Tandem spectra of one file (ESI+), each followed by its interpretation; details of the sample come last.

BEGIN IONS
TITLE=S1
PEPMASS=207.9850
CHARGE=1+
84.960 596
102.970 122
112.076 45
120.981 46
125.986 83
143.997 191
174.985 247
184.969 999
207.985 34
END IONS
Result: Likely inorganic or metal-containing ion. Elutes at 3.4 min.

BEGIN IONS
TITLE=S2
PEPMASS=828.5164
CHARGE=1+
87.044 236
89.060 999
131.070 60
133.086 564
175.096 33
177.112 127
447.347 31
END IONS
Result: [M+NH4]+ of C36H74O19, probably OCCOCCOCCOCCOCCOCCOCCOCCOCCOCCOCCOCCOCCOCCOCCOCCOCCOCCO. Likely class: Organooxygen compounds. Elutes at 3.4 min.
Fragment ions: 87.044 C4H7O2+ | 89.060 C4H9O2+ from *CCOCCO | 131.070 C6H11O3+ | 177.112 C8H17O4+ from *CCOCCOCCOCCO
Chance of each structure for C36H74O19 [M+NH4]+: OCCOCCOCCOCCOCCOCCOCCOCCOCCOCCOCCOCCOCCOCCOCCOCCOCCOCCO 0.70 | not listed 0.30

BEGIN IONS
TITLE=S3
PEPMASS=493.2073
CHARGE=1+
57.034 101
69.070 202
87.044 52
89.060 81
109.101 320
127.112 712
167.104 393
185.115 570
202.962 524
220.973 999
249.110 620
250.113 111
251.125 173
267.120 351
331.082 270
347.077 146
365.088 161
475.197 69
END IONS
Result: Ion C20H38NaO10S+, likely [M+Na]+ of C20H38O10S; structure open. Elutes at 3.4 min.
Fragment ions: 57.034 C3H5O+ | 69.070 C5H9+ | 87.044 C4H7O2+ | 89.060 C4H9O2+ | 109.101 C8H13+ | 127.112 C8H15O+ | 167.104 C8H16NaO2+ | 185.115 C8H18NaO3+ | 202.962 C4H4NaO6S+ | 220.973 C4H6NaO7S+ | 251.125 C12H20NaO4+ | 331.082 C12H20NaO7S+ | 347.077 C12H20NaO8S+ | 365.088 C12H22NaO9S+ | 475.197 C20H36NaO9S+

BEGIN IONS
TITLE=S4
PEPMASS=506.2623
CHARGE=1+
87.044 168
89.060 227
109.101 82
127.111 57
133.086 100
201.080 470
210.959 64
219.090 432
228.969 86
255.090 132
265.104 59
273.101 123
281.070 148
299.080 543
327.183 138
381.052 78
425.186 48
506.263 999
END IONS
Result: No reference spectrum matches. No formula scored well. By mass alone: 127.111 C8H15O+, 109.101 C8H13+, 89.060 C4H9O2+, 87.044 C4H7O2+. Elutes at 3.4 min.

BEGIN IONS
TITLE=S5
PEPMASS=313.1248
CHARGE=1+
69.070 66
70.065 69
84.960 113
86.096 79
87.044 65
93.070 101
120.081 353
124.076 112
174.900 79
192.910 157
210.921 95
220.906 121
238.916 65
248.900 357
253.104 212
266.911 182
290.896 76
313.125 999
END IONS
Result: Tentative composition C11H25N2O4S2+. Another ion of the same compound would help confirm this. Elutes at 3.4 min.

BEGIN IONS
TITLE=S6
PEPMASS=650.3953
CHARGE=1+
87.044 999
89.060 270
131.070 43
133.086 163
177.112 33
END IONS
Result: [M+NH4]+ of C28H56O15, probably CC(=O)OCCOCCOCCOCCOCCOCCOCCOCCOCCOCCOCCOCCOCCO. Likely class: Carboxylic acids and derivatives. Elutes at 3.4 min.
Fragment ions: 87.044 C4H7O2+ | 89.060 C4H9O2+ | 131.070 C6H11O3+
Chance of each structure for C28H56O15 [M+NH4]+: CC(=O)OCCOCCOCCOCCOCCOCCOCCOCCOCCOCCOCCOCCOCCO 0.75 | not listed 0.25

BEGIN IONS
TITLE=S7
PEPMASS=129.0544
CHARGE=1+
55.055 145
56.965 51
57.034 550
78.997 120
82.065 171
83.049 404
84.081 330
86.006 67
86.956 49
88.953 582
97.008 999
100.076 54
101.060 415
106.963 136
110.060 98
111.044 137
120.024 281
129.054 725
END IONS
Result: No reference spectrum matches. No formula scored well. Mass differences fit H2O to 111.044, CO to 101.060, CH2O2 to 83.049, C2H2O3 to 55.055. By mass alone: 111.044 C6H7O2+, 101.060 C5H9O2+, 83.049 C5H7O+, 57.034 C3H5O+, 55.055 C4H7+. Elutes at 3.4 min.

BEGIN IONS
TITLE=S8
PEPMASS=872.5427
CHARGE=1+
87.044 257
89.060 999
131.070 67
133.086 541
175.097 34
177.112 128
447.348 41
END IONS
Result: [M+NH4]+ of C38H78O20, probably OCCOCCOCCOCCOCCOCCOCCOCCOCCOCCOCCOCCOCCOCCOCCOCCOCCOCCOCCO. Likely class: Organooxygen compounds. Elutes at 3.5 min.
Fragment ions: 87.044 C4H7O2+ | 89.060 C4H9O2+ from *CCOCCO | 131.070 C6H11O3+ | 177.112 C8H17O4+ from *CCOCCOCCOCCO | 447.348 C28H47O4+
Chance of each structure for C38H78O20 [M+NH4]+: OCCOCCOCCOCCOCCOCCOCCOCCOCCOCCOCCOCCOCCOCCOCCOCCOCCOCCOCCO 0.73 | not listed 0.27

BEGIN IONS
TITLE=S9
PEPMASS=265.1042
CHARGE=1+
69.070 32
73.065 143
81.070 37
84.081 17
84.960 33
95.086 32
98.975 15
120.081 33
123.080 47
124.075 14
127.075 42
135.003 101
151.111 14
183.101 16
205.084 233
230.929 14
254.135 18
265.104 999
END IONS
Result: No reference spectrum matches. No formula scored well. Mass differences fit C2H4O2 to 205.084. By mass alone: 127.075 C7H11O2+, 124.075 C7H10NO+, 123.080 C8H11O+, 120.081 C8H10N+, 95.086 C7H11+, 84.081 C5H10N+, 81.070 C6H9+, 73.065 C4H9O+, 69.070 C5H9+. Elutes at 3.5 min.

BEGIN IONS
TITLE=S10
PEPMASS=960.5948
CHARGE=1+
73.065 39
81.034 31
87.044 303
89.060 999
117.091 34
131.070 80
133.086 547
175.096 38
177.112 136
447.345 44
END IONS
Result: [M+NH4]+ of C42H86O22, probably OCCOCCOCCOCCOCCOCCOCCOCCOCCOCCOCCOCCOCCOCCOCCOCCOCCOCCOCCOCCOCCO. Elutes at 3.6 min.
Fragment ions: 87.044 C4H7O2+ | 89.060 C4H9O2+ from *CCOCCO | 131.070 C6H11O3+ | 177.112 C8H17O4+ from *CCOCCOCCOCCO
Chance of each structure for C42H86O22 [M+NH4]+: OCCOCCOCCOCCOCCOCCOCCOCCOCCOCCOCCOCCOCCOCCOCCOCCOCCOCCOCCOCCOCCO 0.77 | not listed 0.23

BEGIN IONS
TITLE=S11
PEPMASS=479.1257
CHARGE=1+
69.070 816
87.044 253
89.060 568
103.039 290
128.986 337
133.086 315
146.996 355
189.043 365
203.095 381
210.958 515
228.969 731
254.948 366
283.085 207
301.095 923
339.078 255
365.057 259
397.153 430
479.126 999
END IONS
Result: Likely metal adduct ion. Elutes at 3.6 min.

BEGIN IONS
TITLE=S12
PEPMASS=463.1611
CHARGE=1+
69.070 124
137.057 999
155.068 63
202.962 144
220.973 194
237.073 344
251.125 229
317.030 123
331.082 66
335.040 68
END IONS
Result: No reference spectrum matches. Candidate ion formulas, none certain: C18H32NaO10S+ (93% of fragment height). By mass alone: 69.070 C5H9+. Elutes at 3.6 min.

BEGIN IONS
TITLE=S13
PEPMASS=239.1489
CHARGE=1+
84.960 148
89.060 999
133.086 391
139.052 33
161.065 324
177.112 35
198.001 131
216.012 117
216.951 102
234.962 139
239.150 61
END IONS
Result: [M+H]+ of C10H22O6, probably pentaethylene glycol, OCCOCCOCCOCCOCCO. Likely class: Organooxygen compounds. Elutes at 3.6 min.
Fragment ions: 89.060 C4H9O2+ from *CCOCCO | 239.150 precursor
Chance of each structure for C10H22O6 [M+H]+: pentaethylene glycol, OCCOCCOCCOCCOCCO 0.86 | not listed 0.14

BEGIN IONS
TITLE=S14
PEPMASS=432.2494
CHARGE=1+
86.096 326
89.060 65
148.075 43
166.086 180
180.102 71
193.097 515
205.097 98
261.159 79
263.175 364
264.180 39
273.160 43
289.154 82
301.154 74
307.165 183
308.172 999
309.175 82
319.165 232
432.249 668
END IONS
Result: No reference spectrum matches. Candidate ion formulas, none certain: C23H34N3O5+ (96% of fragment height). The first would be C23H33N3O5 as [M+H]+. Assuming C23H34N3O5+: fragment formulas: 319.165 C17H23N2O4+, 307.165 C16H23N2O4+, 301.154 C17H21N2O3+, 289.154 C16H21N2O3+, 273.160 C16H21N2O2+, 263.175 C15H23N2O2+, 261.159 C15H21N2O2+, 205.097 C11H13N2O2+, 193.097 C10H13N2O2+, 180.102 C10H14NO2+, 166.086 C9H12NO2+, 148.075 C9H10NO+, 86.096 C5H12N+. Elutes at 3.6 min.

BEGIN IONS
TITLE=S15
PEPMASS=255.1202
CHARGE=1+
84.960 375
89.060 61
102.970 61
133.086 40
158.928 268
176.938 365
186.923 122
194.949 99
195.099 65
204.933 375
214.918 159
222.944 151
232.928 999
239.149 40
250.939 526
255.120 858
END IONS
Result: Likely inorganic or metal-containing ion. Elutes at 3.6 min.

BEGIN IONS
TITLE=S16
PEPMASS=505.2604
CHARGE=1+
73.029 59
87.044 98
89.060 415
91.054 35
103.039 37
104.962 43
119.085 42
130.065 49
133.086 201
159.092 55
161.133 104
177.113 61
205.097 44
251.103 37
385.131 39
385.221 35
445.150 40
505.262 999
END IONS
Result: Tentative composition C22H42NaO11+. Another ion of the same compound would help confirm this. Elutes at 3.7 min.
Fragment ions: 73.029 C3H5O2+ | 87.044 C4H7O2+ | 89.060 C4H9O2+ | 91.054 C7H7+ | 103.039 C4H7O3+ | 119.085 C9H11+ | 161.133 C12H17+ | 177.113 C8H17O4+ | 385.221 C20H33O7+ | 505.262 precursor

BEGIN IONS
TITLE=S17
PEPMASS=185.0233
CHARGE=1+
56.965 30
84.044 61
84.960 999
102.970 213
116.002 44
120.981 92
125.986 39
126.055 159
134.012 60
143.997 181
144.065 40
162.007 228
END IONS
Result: Reads as calcium adduct ion (CaC5H9N2O3+). Elutes at 3.7 min.

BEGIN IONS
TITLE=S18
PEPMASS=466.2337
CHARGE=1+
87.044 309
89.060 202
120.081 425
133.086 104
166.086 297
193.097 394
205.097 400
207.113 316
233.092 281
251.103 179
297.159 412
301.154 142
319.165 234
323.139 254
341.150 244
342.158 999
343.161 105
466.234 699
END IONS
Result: Tentative composition C26H32N3O5+. Another ion of the same compound would help confirm this. Elutes at 3.8 min.
Fragment ions: 87.044 C4H7O2+ | 120.081 C8H10N+ | 166.086 C9H12NO2+ | 193.097 C10H13N2O2+ | 205.097 C11H13N2O2+ | 207.113 C11H15N2O2+ | 233.092 C12H13N2O3+ | 251.103 C12H15N2O4+ | 297.159 C18H21N2O2+ | 301.154 C17H21N2O3+ | 319.165 C17H23N2O4+ | 323.139 C19H19N2O3+ | 341.150 C19H21N2O4+ | 342.158 C19H22N2O4+• | 466.234 precursor

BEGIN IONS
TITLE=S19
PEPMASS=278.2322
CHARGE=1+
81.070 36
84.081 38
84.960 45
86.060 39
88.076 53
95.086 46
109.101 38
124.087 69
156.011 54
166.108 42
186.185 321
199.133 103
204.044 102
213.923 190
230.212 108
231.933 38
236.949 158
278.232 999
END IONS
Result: Tentative composition C14H32NO4+. A better scan would help confirm this. Elutes at 3.8 min.

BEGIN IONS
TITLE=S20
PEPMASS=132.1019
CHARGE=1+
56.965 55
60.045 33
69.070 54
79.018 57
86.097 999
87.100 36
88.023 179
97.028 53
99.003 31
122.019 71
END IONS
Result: [M+H]+ of C6H13NO2; a weak lead is Leucine, CC(C)CC(N)C(=O)O or something close to it. Elutes at 3.8 min.
Fragment ions: 69.070 C5H9+ | 86.097 C5H12N+
Chance of each structure for C6H13NO2 [M+H]+: Leucine, CC(C)CC(N)C(=O)O 0.50 | Isoleucine, CCC(C)C(N)C(=O)O 0.08 | Norleucine, CCCCC(N)C(=O)O 0.03 | not listed 0.39

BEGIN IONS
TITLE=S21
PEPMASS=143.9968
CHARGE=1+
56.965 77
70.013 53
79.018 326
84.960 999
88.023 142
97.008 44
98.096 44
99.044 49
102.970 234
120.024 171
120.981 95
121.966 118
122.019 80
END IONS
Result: Likely inorganic or metal-containing ion. A better scan would help confirm this. Elutes at 3.8 min.

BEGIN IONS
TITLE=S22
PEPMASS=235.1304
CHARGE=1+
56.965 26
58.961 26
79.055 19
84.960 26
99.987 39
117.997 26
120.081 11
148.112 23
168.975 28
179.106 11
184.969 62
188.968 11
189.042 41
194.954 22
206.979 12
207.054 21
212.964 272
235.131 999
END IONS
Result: Tentative composition C12H20NaO3+. A better scan would help confirm this. Elutes at 3.8 min.

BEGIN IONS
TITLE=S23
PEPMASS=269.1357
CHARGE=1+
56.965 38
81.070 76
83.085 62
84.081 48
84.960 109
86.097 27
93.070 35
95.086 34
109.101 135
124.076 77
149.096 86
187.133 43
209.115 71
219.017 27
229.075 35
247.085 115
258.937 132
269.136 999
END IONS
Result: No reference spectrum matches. No formula scored well. Mass differences fit C2H4O2 to 209.115. By mass alone: 124.076 C7H10NO+, 109.101 C8H13+, 95.086 C7H11+, 93.070 C7H9+, 86.097 C5H12N+, 84.081 C5H10N+, 83.085 C6H11+, 81.070 C6H9+. Elutes at 3.8 min.

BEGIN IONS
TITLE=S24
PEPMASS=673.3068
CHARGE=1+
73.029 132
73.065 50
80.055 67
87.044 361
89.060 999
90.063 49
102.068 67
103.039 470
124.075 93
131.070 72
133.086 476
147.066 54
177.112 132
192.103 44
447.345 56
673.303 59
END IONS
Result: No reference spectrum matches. No formula scored well. By mass alone: 147.066 C6H11O4+, 131.070 C6H11O3+, 103.039 C4H7O3+, 89.060 C4H9O2+, 87.044 C4H7O2+, 73.065 C4H9O+, 73.029 C3H5O2+. Elutes at 3.8 min.

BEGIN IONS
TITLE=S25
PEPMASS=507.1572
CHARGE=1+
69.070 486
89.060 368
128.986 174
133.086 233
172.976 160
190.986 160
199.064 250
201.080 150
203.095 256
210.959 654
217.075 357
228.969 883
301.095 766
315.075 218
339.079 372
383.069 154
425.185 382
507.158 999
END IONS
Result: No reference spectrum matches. No formula scored well. By mass alone: 89.060 C4H9O2+, 69.070 C5H9+. Elutes at 3.9 min.

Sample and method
Sample origin: Homo sapiens
Instrument: Q Exactive
Study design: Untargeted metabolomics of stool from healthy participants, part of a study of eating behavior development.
Clinical group: healthy
Material: stool
Method: C18 RP-UHPLC, Q Exactive, positive mode
Extract: ethanol-water (9:1)
Dataset: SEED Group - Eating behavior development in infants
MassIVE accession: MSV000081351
